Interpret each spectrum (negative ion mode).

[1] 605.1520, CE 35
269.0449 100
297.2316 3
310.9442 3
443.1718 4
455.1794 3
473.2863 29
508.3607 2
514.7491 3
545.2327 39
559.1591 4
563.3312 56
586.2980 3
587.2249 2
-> Ion formula C28H29O15-; adduct and structure open. A better scan would help confirm this. Much of the strong signal is not assigned to this ion. It comes off at 5290 s.

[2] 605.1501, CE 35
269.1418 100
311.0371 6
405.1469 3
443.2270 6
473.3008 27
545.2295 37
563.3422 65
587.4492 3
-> Ion formula C28H29O15-; adduct and structure open. A better scan would help confirm this. Much of the strong signal is not assigned to this ion. It comes off at 5254 s.

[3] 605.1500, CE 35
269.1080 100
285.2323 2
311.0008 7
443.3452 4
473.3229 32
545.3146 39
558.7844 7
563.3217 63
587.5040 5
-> Ion formula C28H29O15-; adduct and structure open. A better scan would help confirm this. Much of the strong signal is not assigned to this ion. It comes off at 5252 s.

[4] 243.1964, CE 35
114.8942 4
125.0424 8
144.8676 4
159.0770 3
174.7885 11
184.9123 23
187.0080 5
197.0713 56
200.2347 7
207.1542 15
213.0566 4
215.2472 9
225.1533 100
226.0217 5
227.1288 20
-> Tentative composition C14H27O3-. Much of the strong signal is not assigned to this ion. It comes off at 5259 s.

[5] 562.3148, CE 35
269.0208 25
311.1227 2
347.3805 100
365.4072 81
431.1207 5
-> Tentative composition C27H49NO9P-. Much of the strong signal is not assigned to this ion. The spectrum may be mixed. It comes off at 5326 s.

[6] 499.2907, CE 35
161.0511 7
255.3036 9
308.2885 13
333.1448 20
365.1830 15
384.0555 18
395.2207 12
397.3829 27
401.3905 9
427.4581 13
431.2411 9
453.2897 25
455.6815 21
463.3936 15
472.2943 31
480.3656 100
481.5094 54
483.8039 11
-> Tentative composition C26H43O9-. Much of the strong signal is not assigned to this ion. It comes off at 5328 s.

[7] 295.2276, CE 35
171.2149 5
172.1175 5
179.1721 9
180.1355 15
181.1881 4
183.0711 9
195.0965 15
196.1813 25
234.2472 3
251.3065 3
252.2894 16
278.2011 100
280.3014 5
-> Tentative composition C18H31O3-. A better scan would help confirm this. It comes off at 5243 s.

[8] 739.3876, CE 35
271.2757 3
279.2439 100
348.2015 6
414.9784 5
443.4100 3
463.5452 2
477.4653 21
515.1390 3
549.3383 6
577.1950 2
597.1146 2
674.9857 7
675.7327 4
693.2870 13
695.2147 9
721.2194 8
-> Tentative composition C38H59O14-. A better scan would help confirm this. Much of the strong signal is not assigned to this ion. The spectrum may be mixed. It comes off at 5297 s.

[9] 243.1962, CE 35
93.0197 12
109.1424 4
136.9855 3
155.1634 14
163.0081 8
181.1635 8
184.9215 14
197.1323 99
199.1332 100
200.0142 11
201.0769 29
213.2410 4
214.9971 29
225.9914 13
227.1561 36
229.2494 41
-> Ion formula C14H27O3-; adduct and structure open. Much of the strong signal is not assigned to this ion. The spectrum may be mixed. It comes off at 5261 s.

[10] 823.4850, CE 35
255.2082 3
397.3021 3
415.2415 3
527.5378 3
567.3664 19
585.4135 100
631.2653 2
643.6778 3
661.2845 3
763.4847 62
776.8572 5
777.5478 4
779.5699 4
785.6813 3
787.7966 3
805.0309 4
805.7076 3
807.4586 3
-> Tentative composition C44H71O14-. Confidence 0.54. It comes off at 5266 s.
Peaks:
  585.4135 C36H57O6-

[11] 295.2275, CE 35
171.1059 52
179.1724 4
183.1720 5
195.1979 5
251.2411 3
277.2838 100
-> Tentative composition C18H31O3-. Much of the strong signal is not assigned to this ion. It comes off at 5261 s.

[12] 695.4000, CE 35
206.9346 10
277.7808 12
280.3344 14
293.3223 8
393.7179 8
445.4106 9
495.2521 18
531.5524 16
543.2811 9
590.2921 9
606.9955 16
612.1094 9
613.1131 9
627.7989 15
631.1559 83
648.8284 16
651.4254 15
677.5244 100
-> Tentative composition C37H59O12-. Much of the strong signal is not assigned to this ion. It comes off at 5249 s.

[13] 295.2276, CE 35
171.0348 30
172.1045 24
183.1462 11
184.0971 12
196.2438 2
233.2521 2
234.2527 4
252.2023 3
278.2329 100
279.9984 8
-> Tentative composition C18H31O3-. A better scan would help confirm this. Much of the strong signal is not assigned to this ion. It comes off at 5275 s.

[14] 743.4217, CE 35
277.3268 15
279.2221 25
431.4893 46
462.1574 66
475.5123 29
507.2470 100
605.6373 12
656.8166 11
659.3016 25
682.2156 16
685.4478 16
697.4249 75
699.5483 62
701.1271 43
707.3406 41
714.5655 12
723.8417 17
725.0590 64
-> Tentative composition C38H63O14-. Much of the strong signal is not assigned to this ion. It comes off at 5306 s.

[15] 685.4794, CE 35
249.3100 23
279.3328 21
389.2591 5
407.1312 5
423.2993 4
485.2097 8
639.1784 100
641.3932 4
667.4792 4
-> Ion formula C38H70O8P-; adduct and structure open. A better scan would help confirm this. Much of the strong signal is not assigned to this ion. The spectrum may be mixed. It comes off at 5305 s.

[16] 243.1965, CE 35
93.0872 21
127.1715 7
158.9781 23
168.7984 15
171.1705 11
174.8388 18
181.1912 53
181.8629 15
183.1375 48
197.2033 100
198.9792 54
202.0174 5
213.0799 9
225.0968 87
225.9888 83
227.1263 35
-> Tentative composition C14H27O3-. Much of the strong signal is not assigned to this ion. It comes off at 5299 s.

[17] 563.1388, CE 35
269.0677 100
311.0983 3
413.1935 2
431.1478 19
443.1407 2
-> Tentative formulas, best first: C20H36O12PS2-, score 0.72. Top candidate: [M-H]- of C20H37O12PS2. The spectrum may be mixed. It comes off at 5283 s.

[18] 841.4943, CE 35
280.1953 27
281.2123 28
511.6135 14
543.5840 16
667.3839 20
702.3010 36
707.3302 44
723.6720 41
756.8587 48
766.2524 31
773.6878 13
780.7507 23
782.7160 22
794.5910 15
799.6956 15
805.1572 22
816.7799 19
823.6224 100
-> Tentative composition C44H73O15-. Much of the strong signal is not assigned to this ion. It comes off at 5351 s.

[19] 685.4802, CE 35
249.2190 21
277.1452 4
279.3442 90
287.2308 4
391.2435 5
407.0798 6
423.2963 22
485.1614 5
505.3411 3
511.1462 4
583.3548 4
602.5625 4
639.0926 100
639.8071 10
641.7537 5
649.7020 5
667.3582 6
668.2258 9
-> Tentative composition C38H70O8P-. A better scan would help confirm this. Much of the strong signal is not assigned to this ion. The spectrum may be mixed. It comes off at 5297 s.

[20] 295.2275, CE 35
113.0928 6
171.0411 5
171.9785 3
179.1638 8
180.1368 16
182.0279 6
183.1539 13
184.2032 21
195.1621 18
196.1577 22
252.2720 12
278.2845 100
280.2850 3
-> Tentative composition C18H31O3-. Much of the strong signal is not assigned to this ion. It comes off at 5241 s.

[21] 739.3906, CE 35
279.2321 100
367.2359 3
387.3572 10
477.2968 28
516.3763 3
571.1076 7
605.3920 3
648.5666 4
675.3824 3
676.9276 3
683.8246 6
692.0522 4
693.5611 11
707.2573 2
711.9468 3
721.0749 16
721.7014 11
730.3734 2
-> Tentative composition C38H59O14-. A better scan would help confirm this. Confidence 0.77. The spectrum may be mixed. It comes off at 5294 s.
Peaks:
  279.2321 C18H31O2-

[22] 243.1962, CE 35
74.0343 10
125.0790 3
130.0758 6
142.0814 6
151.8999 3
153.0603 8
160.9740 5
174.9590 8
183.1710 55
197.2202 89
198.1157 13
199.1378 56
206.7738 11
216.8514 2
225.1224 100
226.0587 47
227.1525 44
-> Tentative composition C14H27O3-. Much of the strong signal is not assigned to this ion. It comes off at 5301 s.

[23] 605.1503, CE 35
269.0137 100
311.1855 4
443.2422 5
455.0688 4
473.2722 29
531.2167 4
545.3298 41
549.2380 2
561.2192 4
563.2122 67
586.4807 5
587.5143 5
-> Ion formula C28H29O15-; adduct and structure open. A better scan would help confirm this. Much of the strong signal is not assigned to this ion. It comes off at 5287 s.

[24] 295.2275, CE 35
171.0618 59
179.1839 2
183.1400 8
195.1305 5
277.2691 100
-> Tentative composition C18H31O3-. Much of the strong signal is not assigned to this ion. It comes off at 5263 s.

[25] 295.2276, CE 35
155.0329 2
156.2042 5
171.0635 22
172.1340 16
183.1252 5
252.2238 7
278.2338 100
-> Tentative composition C18H31O3-. Much of the strong signal is not assigned to this ion. It comes off at 5278 s.

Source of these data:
Listed for the study as a whole: Petroselinum crispum, blank sample
MS platform: LTQ-FT (Thermo Fisher Scientific)
Sample metadata: cultivar: Paramount; treatment: cultivation shelf grown, 34S labeled; tissue: shoot; organism: Petroselinum crispum
Data set: LC-MS analysis of parsley
